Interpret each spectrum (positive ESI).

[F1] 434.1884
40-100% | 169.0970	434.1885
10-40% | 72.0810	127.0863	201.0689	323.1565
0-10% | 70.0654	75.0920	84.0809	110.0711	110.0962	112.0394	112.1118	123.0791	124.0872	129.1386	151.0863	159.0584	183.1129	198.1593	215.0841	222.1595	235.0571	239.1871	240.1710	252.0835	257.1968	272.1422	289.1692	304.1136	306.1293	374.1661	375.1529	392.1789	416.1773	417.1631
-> Likely formula C17H31N5O4S2 ([M+H]+, ion C17H32N5O4S2+). Elutes at 23 s.
Assigned peaks: 70.0654 C4H8N+; 72.0810 C4H10N+; 75.0920 C3H11N2+; 84.0809 C5H10N+; 110.0711 C5H8N3+; 110.0962 C7H12N+; 112.0394 C5H6NO2+; 112.1118 C7H14N+; 124.0872 C6H10N3+; 127.0863 C6H11N2O+; 129.1386 C7H17N2+; 151.0863 C8H11N2O+; 159.0584 C6H11N2OS+; 169.0970 C8H13N2O2+; 183.1129 C9H15N2O2+; 198.1593 C10H20N3O+; 222.1595 C12H20N3O+; 240.1710 C12H22N3O2+; 257.1968 C12H25N4O2+; 272.1422 C12H22N3O2S+; 304.1136 C12H22N3O2S2+; 306.1293 C12H24N3O2S2+; 323.1565 C12H27N4O2S2+; 374.1661 C15H28N5O2S2+ loss of C2H4O2; 392.1789 C15H30N5O3S2+ loss of C2H2O; 416.1773 C17H30N5O3S2+ loss of H2O; 417.1631 C17H29N4O4S2+ loss of NH3; 434.1885 C17H32N5O4S2+ (precursor)

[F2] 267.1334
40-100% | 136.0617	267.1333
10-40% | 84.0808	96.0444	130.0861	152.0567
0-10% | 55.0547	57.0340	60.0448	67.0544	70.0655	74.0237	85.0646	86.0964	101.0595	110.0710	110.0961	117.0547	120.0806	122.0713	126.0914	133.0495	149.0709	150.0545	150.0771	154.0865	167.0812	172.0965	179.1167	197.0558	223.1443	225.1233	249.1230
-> The ion is C13H19N2O4+. Another ion of the same compound would help confirm this. Elutes at 25 s.

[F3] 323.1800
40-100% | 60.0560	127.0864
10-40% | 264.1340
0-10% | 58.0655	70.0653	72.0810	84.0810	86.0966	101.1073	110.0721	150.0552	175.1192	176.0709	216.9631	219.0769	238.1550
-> Tentative composition C14H23N6O3+. Elutes at 25 s.
Assigned peaks: 58.0655 C3H8N+; 70.0653 C4H8N+; 84.0810 C5H10N+; 127.0864 C6H11N2O+; 238.1550 C12H20N3O2+ loss of C2H3N3O; 264.1340 C13H18N3O3+ loss of CH5N3

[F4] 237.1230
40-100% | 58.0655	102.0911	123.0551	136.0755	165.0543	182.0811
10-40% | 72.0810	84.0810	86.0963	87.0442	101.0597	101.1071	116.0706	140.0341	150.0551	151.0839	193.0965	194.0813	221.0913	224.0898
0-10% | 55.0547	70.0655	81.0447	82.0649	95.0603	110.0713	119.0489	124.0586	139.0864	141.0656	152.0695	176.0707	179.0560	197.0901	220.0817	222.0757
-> Tentative composition C12H17N2O3+. Elutes at 25 s.
Assigned peaks: 55.0547 C4H7+; 58.0655 C3H8N+; 70.0655 C4H8N+; 72.0810 C4H10N+; 81.0447 C4H5N2+; 82.0649 C5H8N+; 84.0810 C5H10N+; 86.0963 C5H12N+; 87.0442 C4H7O2+; 95.0603 C5H7N2+; 101.0597 C5H9O2+; 101.1071 C5H13N2+; 102.0911 C5H12NO+; 116.0706 C5H10NO2+; 119.0489 C8H7O+; 123.0551 C6H7N2O+; 136.0755 C8H10NO+; 139.0864 C7H11N2O+ loss of C5H6O2; 140.0341 C6H6NO3+ loss of C6H11N; 141.0656 C6H9N2O2+ loss of C6H8O; 150.0551 C8H8NO2+ loss of C4H9NO; 152.0695 C8H10NO2+ loss of C4H7NO; 165.0543 C9H9O3+ loss of C3H8N2; 176.0707 C10H10NO2+ loss of C2H7NO; 182.0811 C9H12NO3+ loss of C3H5N; 193.0965 C10H13N2O2+ loss of C2H4O; 194.0813 C10H12NO3+ loss of C2H5N; 221.0913 C11H13N2O3+ loss of CH4

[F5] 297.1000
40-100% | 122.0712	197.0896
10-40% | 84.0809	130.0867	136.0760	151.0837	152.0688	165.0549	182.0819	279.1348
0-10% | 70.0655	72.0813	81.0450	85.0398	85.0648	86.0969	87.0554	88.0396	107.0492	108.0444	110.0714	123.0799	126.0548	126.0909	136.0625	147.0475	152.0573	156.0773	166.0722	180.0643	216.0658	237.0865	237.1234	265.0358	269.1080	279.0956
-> Small ions: 136.0760 C8H10NO+, 130.0867 C6H12NO2+, 126.0548 C6H8NO2+, 122.0712 C6H8N3+, 84.0809 C5H10N+, 70.0655 C4H8N+. No formula scored well. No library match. Elutes at 26 s.

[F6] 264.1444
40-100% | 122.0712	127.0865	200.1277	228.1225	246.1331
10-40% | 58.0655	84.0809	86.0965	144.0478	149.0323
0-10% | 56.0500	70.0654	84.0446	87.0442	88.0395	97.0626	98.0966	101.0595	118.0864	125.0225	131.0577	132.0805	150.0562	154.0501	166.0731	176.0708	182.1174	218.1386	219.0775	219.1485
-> Tentative composition C11H22NO6+. Elutes at 26 s.
Ranked candidates for C11H21NO6 [M+H]+: CC(C)CC(NCC(=O)C(O)C(O)CO)C(=O)O, p=32%; other, p=68%
Assigned peaks: 56.0500 C3H6N+; 58.0655 C3H8N+; 70.0654 C4H8N+; 84.0446 C4H6NO+; 84.0809 C5H10N+; 86.0965 C5H12N+; 87.0442 C4H7O2+; 88.0395 C3H6NO2+; 98.0966 C6H12N+; 101.0595 C5H9O2+; 118.0864 C5H12NO2+; 125.0225 C6H5O3+; 132.0805 C9H10N+; 176.0708 C10H10NO2+ loss of CH12O4; 182.1174 C10H16NO2+ loss of CH6O4; 200.1277 C10H18NO3+ loss of CH2O2 + H2O; 218.1386 C10H20NO4+ loss of CH2O2; 228.1225 C11H18NO4+ loss of 2 H2O; 246.1331 C11H20NO5+ loss of H2O

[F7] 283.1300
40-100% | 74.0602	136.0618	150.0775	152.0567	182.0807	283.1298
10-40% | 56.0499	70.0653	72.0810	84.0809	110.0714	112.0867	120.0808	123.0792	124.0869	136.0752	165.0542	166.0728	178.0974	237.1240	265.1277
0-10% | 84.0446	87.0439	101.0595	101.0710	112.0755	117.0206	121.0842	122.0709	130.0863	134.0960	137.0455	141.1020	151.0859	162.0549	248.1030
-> Precursor loses CH2O2 to 237.1240. Small ions: 136.0618 C5H6N5+, 130.0863 C6H12NO2+, 124.0869 C6H10N3+, 120.0808 C8H10N+, 112.0867 C5H10N3+, 84.0809 C5H10N+, 74.0602 C3H8NO+, 72.0810 C4H10N+, 70.0653 C4H8N+, 56.0499 C3H6N+. No formula scored well. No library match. Elutes at 27 s.

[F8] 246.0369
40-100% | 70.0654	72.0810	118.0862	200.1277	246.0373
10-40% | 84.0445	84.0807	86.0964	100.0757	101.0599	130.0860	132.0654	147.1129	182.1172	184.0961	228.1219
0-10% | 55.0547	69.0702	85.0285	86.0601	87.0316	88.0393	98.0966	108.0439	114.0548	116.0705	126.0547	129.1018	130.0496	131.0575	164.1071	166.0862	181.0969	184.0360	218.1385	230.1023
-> Small ions: 132.0654 C5H10NO3+, 88.0393 C3H6NO2+, 84.0445 C4H6NO+. No formula scored well. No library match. Elutes at 29 s.

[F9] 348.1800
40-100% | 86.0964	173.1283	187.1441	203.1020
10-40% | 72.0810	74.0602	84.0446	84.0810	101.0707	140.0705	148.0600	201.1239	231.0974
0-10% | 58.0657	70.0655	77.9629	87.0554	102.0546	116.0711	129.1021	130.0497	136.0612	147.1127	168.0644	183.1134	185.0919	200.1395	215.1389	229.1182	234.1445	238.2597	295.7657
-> Small ions: 173.1283 C8H17N2O2+, 140.0705 C7H10NO2+, 130.0497 C5H8NO3+, 129.1021 C6H13N2O+, 102.0546 C4H8NO2+, 101.0707 C4H9N2O+, 87.0554 C3H7N2O+, 86.0964 C5H12N+, 84.0810 C5H10N+, 84.0446 C4H6NO+, 74.0602 C3H8NO+, 72.0810 C4H10N+, 70.0655 C4H8N+. No formula scored well. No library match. Elutes at 29 s.

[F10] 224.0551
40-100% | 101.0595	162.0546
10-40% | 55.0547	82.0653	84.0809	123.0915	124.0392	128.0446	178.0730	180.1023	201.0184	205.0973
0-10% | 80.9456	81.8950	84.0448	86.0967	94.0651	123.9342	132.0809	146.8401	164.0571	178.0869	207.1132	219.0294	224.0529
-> Tentative composition C10H10NO5+. This spectrum alone may not be enough to confirm it. Elutes at 29 s.

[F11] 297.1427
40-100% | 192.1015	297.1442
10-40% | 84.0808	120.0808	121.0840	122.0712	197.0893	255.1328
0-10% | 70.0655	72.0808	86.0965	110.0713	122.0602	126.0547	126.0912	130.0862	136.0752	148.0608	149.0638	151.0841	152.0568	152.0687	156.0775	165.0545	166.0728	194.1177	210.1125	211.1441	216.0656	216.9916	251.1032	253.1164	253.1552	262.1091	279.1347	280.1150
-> Likely formula C14H20N2O5 ([M+H]+, ion C14H21N2O5+). A better scan would help confirm this. Elutes at 30 s.
Ranked candidates for C14H20N2O5 [M+H]+: CC(=O)NC(CCCCn1cc(O)c(=O)cc1C)C(=O)O (in silico), p=5%; CC(=O)NC(CCCCn1ccc(=O)c(O)c1C)C(=O)O (in silico), p=4%; CC(=O)NC(CCCCNCC(=O)c1ccco1)C(=O)O (in silico), p=3%; other, p=88%
Assigned peaks: 70.0655 C4H8N+; 84.0808 C5H10N+; 86.0965 C5H12N+; 120.0808 C8H10N+; 122.0602 C7H8NO+; 126.0547 C6H8NO2+; 126.0912 C7H12NO+; 130.0862 C6H12NO2+; 136.0752 C8H10NO+; 165.0545 C9H9O3+; 192.1015 C11H14NO2+; 194.1177 C11H16NO2+; 210.1125 C11H16NO3+ loss of C3H5NO2; 211.1441 C11H19N2O2+ loss of C3H2O3; 255.1328 C12H19N2O4+ loss of C2H2O; 279.1347 C14H19N2O4+ loss of H2O; 297.1442 C14H21N2O5+ (precursor)

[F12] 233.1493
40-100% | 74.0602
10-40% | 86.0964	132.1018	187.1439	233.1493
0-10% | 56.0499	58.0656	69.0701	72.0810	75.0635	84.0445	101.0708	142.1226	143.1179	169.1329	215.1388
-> Likely formula C10H20N2O4 ([M+H]+, ion C10H21N2O4+). Elutes at 32 s.
Ranked candidates for C10H20N2O4 [M+H]+: Threonylleucine, CC(C)CC(NC(=O)C(N)C(C)O)C(=O)O, p=30%; Thr-Ile, CCC(C)C(NC(=O)C(N)C(C)O)C(=O)O, p=10%; other, p=60%
Assigned peaks: 56.0499 C3H6N+; 74.0602 C3H8NO+; 86.0964 C5H12N+; 101.0708 C4H9N2O+; 132.1018 C6H14NO2+; 187.1439 C9H19N2O2+ loss of CH2O2; 215.1388 C10H19N2O3+ loss of H2O; 233.1493 C10H21N2O4+ (precursor)

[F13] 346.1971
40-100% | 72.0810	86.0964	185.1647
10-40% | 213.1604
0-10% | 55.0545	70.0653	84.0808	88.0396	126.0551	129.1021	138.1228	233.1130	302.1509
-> Tentatively Leu-Asp-Val, CC(C)CC(N)C(=O)NC(CC(=O)O)C(=O)NC(C(=O)O)C(C)C or a related isomer (C15H27N3O6, [M+H]+). Likely class: Polypeptides. Elutes at 33 s.
Assigned peaks: 70.0653 C4H8N+; 72.0810 C4H10N+; 84.0808 C5H10N+; 86.0964 C5H12N+; 185.1647 C10H21N2O+; 213.1604 C11H21N2O2+; 233.1130 C9H17N2O5+

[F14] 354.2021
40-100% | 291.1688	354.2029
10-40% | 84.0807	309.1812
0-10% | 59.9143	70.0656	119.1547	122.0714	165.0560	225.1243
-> Tentative composition C17H28N3O5+. Elutes at 33 s.
Assigned peaks: 70.0656 C4H8N+; 84.0807 C5H10N+; 122.0714 C6H8N3+; 291.1688 C16H23N2O3+ loss of CH5NO2; 309.1812 C16H25N2O4+ loss of CH3NO; 354.2029 C17H28N3O5+ (precursor)

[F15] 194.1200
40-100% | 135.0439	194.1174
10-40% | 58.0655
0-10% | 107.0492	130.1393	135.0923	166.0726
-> Likely formula C11H15NO2 ([M+H]+, ion C11H16NO2+). Elutes at 35 s.
Ranked candidates for C11H15NO2 [M+H]+: Butyl 4-aminobenzoate, CCCCOC(=O)c1ccc(N)cc1, p=20%; pentyl pyridine-4-carboxylate, CCCCCOC(=O)c1ccncc1, p=4%; other, p=76%
Assigned peaks: 58.0655 C3H8N+; 107.0492 C7H7O+ loss of C4H9NO; 135.0439 C8H7O2+ loss of C3H9N; 194.1174 C11H16NO2+ (precursor)

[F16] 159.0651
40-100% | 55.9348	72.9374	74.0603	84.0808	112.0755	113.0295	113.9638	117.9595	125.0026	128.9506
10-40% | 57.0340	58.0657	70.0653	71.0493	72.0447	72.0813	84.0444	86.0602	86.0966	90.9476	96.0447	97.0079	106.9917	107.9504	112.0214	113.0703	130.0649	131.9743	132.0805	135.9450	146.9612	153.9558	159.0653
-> Small ions: 113.0703 C5H9N2O+, 96.0447 C5H6NO+, 86.0602 C4H8NO+, 84.0444 C4H6NO+, 71.0493 C4H7O+, 57.0340 C3H5O+. No formula scored well. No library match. Elutes at 37 s.

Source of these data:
Organism or sample type: Mus musculus
Acquired on: Q Exactive
Strain: C57BL/6N
Latitude and longitude as deposited: 42.06 N, 87.67 W
Sleep: ad libitum
Material: stool
Extract: methanol-water (1:1)
Treatment: MV
Time: pre sleep deprivation
Method: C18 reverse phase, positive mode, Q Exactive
Title: ONR Primary - Stool
Accession: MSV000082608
